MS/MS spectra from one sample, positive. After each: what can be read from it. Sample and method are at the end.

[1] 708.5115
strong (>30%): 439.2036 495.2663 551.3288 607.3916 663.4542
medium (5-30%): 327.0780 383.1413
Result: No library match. Formula candidates: C44H71NO4P+ 0.12. Precursor loses C2H7N to 663.4542. RT 8.6 min.

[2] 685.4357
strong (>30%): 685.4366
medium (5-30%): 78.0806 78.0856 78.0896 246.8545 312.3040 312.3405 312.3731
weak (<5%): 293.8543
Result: Ion formula C42H63NaO4P+; adduct and structure open. Another ion of the same compound would help confirm this. RT 8.5 min.

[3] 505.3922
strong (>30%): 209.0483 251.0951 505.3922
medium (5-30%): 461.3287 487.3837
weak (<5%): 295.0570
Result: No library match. Formula candidates: C31H54ClN2O+ 0.08. RT 8.4 min.

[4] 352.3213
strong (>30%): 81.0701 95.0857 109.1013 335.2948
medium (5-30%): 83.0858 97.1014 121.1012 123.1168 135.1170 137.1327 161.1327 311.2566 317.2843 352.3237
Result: A weak lead: FA 22:3, C22H38O2, [M+NH4]+. RT 8.4 min.
Peaks:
81.0701: C6H9+
83.0858: C6H11+
95.0857: C7H11+
97.1014: C7H13+
109.1013: C8H13+
121.1012: C9H13+
123.1168: C9H15+
135.1170: C10H15+
137.1327: C10H17+
161.1327: C12H17+
317.2843: C22H37O+ loss of H2O + NH3
335.2948: C22H39O2+ loss of NH3
352.3237: C22H42NO2+ precursor

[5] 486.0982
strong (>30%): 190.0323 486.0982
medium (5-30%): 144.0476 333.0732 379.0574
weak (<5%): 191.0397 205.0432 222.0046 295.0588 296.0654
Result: Likely formula C23H23N3O3S3 ([M+H]+, ion C23H24N3O3S3+). RT 8.3 min.
Peaks:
144.0476: C6H10NOS+
190.0323: C10H8NOS+
222.0046: C10H8NOS2+
333.0732: C16H17N2O2S2+
379.0574: C20H15N2O2S2+
486.0982: C23H24N3O3S3+ precursor

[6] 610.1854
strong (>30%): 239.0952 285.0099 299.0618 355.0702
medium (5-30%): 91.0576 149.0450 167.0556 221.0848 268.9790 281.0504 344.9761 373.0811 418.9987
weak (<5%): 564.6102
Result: Likely siloxane background ion. RT 8.4 min.

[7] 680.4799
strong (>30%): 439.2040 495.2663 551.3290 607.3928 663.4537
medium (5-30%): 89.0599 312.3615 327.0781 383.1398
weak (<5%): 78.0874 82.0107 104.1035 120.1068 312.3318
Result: [M+NH4]+ of C42H63O4P, probably Tris(2,4-di-tert-butylphenyl)phosphate, CC(C)(C)c1ccc(OP(=O)(Oc2ccc(C(C)(C)C)cc2C(C)(C)C)Oc2ccc(C(C)(C)C)cc2C(C)(C)C)c(C(C)(C)C)c1. Likely class: Organic phosphoric acids and derivatives. RT 8.3 min.
Chance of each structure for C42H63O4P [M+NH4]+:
Tris(2,4-di-tert-butylphenyl)phosphate, CC(C)(C)c1ccc(OP(=O)(Oc2ccc(C(C)(C)C)cc2C(C)(C)C)Oc2ccc(C(C)(C)C)cc2C(C)(C)C)c(C(C)(C)C)c1: 83%
not listed: 17%
Peaks:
312.3615: C21H46N+
327.0781: C18H16O4P+
383.1398: C22H24O4P+
439.2040: C26H32O4P+
495.2663: C30H40O4P+
551.3290: C34H48O4P+
607.3928: C38H56O4P+ loss of C4H11N
663.4537: C42H64O4P+ loss of NH3

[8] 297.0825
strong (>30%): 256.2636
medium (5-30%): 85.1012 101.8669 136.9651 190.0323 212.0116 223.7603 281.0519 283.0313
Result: Likely metal adduct ion. RT 8.3 min.

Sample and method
Sample origin: Escherichia coli
MS platform: Q Exactive
Treatment: domoic acid
Material: culture extract
Strain: Nissle
Method: chelomics
Dataset: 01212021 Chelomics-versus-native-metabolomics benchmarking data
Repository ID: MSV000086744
